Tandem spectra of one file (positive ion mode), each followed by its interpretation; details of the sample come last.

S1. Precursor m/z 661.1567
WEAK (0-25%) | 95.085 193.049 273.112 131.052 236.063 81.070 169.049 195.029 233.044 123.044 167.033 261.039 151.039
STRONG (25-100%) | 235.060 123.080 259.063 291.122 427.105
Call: Formula candidates: C22H33N2O21+ (96% of fragment height); C31H33O14S+ (96% of fragment height). Low-mass fragments fit 169.049 C8H9O4+, 123.080 C8H11O+, 95.085 C7H11+, 81.070 C6H9+. tR 3.1 min.

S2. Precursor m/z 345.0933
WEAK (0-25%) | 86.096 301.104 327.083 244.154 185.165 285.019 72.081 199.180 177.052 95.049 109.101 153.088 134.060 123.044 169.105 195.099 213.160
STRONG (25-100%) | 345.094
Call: Mass differences fit H2O to 327.083, CO2 to 301.104. Low-mass fragments fit 123.044 C7H7O2+, 109.101 C8H13+, 95.049 C6H7O+, 86.096 C5H12N+, 72.081 C4H10N+. tR 3.1 min.

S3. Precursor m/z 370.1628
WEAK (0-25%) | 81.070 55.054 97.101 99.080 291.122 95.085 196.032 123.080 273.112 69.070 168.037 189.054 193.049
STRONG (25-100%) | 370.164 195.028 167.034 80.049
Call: Formula candidates: C21H24NO5+ (92% of fragment height). Low-mass fragments fit 99.080 C6H11O+, 97.101 C7H13+, 95.085 C7H11+, 81.070 C6H9+, 80.049 C5H6N+, 55.054 C4H7+. tR 3.1 min.

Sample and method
Organism or sample type: Alternaria
Acquired on: Q Exactive
Extract: ethyl acetate
Method: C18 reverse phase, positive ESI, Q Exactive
Time: 3 weeks
Material: fungal culture extract
Study: Chemical and Genetic Fungal Diversity
Keywords: LCMS, ALTERNARIA
Accession: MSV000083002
